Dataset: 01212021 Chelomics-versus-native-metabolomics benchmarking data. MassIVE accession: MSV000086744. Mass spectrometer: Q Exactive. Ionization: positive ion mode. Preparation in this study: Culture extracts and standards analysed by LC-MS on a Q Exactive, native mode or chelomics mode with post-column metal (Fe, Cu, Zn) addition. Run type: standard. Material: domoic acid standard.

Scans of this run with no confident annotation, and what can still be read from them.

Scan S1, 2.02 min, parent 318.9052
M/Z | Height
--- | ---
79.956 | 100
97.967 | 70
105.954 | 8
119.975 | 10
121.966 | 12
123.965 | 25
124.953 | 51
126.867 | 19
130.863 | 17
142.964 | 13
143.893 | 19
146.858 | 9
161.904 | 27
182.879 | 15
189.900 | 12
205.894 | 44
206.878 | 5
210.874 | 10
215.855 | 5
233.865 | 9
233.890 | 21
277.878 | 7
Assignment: Likely inorganic or metal-containing ion.

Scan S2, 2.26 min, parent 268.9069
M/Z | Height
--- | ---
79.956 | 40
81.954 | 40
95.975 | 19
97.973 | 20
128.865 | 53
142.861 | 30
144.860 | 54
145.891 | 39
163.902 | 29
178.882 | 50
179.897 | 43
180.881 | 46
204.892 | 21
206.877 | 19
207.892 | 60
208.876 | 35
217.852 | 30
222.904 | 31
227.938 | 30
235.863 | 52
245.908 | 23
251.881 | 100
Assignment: Likely inorganic or metal-containing ion.

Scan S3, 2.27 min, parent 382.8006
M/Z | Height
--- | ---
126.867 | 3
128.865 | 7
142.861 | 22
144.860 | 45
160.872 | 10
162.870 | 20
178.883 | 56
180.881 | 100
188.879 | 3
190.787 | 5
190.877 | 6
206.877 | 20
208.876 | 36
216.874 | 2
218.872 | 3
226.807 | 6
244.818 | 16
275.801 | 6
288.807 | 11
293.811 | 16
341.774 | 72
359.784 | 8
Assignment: Likely inorganic or metal-containing ion.

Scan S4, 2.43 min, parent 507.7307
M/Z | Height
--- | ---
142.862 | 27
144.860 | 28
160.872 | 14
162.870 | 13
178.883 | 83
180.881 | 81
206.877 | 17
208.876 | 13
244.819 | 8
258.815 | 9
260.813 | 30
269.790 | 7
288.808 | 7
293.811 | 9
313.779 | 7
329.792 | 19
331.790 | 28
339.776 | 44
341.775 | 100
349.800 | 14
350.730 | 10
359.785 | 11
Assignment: Likely inorganic or metal-containing ion.

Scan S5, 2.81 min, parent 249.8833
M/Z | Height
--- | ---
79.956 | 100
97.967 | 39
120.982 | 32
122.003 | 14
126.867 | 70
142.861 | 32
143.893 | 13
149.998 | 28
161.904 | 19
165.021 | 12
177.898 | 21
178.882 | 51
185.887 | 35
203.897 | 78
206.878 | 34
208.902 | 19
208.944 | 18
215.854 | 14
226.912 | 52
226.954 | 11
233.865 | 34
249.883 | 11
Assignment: Likely inorganic or metal-containing ion.

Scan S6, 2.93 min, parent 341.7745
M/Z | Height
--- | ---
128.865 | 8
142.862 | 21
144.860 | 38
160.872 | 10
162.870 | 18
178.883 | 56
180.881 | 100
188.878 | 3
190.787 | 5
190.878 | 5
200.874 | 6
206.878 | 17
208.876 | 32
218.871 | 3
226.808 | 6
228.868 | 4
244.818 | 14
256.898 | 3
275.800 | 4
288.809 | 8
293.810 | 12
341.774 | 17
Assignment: Likely inorganic or metal-containing ion.

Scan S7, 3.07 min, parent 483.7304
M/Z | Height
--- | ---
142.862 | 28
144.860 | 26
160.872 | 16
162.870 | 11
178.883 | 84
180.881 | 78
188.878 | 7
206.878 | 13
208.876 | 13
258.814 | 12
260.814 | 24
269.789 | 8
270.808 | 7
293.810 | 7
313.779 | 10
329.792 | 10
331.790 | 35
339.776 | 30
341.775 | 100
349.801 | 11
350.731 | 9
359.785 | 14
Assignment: Likely inorganic or metal-containing ion.

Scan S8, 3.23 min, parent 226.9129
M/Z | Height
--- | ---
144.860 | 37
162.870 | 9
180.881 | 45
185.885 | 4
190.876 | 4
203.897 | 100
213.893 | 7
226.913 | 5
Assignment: Likely inorganic or metal-containing ion.
